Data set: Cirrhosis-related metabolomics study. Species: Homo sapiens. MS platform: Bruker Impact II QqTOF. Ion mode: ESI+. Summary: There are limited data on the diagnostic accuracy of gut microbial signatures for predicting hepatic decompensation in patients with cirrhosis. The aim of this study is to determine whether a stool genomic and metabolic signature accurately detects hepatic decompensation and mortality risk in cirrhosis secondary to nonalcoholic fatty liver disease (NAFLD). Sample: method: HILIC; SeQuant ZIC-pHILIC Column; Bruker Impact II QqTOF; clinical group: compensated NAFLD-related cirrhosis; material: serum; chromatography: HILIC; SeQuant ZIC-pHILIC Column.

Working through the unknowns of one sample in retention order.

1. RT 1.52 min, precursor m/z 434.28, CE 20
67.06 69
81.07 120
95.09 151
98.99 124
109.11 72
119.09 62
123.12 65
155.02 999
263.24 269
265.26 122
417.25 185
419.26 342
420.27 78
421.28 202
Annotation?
Tentative composition C21H40NO8+. This spectrum alone may not be enough to confirm it.

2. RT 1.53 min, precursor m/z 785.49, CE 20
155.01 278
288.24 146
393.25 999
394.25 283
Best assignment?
Tentative composition C40H74NaO11S+. Another ion of the same compound would help confirm this.

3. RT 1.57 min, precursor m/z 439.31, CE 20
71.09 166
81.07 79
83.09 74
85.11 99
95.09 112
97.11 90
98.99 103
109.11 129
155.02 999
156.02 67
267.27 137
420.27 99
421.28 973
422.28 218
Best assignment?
Tentative composition C21H45NO6P+. What was isolated is the M+1 isotope of that ion.

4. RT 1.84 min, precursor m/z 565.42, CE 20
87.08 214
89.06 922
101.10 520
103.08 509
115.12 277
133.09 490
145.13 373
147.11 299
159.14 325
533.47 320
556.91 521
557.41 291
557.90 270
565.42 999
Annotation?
Likely multiply charged ion. Another ion of the same compound would help confirm this.

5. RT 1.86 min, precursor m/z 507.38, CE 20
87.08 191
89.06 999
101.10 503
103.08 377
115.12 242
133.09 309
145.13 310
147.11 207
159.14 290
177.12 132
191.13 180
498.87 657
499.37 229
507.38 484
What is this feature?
Likely multiply charged ion. Another ion of the same compound would help confirm this.

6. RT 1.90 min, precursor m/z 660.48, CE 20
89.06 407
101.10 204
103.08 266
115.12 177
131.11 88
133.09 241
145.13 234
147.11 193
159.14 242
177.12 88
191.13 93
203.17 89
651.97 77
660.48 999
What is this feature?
Likely multiply charged ion. Another ion of the same compound would help confirm this.

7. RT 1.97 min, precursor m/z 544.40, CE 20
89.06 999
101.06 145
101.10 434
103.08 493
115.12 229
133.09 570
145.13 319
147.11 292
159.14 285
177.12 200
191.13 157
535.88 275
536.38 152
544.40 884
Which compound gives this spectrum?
Likely multiply charged ion. Another ion of the same compound would help confirm this.

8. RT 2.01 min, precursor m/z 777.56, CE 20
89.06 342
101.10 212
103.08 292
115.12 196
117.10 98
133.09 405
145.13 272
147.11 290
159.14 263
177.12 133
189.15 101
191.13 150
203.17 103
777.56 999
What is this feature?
Likely multiply charged ion. Another ion of the same compound would help confirm this. The spectrum may be mixed.

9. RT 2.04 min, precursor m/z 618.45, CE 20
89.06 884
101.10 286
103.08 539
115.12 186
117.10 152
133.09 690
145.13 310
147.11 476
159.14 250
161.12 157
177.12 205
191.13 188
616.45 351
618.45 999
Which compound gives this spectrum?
Ion formula C29H64NO12+; adduct and structure open. This scan alone may not settle the call. The spectrum may be mixed.

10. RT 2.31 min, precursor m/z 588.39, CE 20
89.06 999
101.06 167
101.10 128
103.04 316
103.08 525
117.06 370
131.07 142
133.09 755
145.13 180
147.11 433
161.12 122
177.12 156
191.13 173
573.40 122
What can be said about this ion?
Tentative composition C27H58NO12+. Another ion of the same compound would help confirm this.

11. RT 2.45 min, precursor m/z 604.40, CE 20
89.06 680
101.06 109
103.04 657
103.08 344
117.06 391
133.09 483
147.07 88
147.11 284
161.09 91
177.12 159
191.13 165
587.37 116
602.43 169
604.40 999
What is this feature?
Ion formula C27H58NO13+; adduct and structure open. This scan alone may not settle the call.

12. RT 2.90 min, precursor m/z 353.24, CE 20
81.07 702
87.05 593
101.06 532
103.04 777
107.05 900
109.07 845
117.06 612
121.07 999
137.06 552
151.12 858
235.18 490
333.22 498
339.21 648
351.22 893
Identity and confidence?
Tentative composition C20H33O5+. This scan alone may not settle the call.

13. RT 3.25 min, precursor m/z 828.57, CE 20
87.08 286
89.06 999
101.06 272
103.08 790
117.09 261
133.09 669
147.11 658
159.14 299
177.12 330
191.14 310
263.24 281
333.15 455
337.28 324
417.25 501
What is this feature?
Tentative composition C41H82NO15+. This spectrum alone may not be enough to confirm it. The spectrum may be mixed.

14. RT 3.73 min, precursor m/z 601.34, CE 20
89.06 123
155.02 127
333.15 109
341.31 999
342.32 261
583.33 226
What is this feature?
Ion formula C27H54O12P+; adduct and structure open. This scan alone may not settle the call.

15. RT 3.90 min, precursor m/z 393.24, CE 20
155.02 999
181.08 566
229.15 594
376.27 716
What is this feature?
Ion formula C19H38O6P+; adduct and structure open. This scan alone may not settle the call.
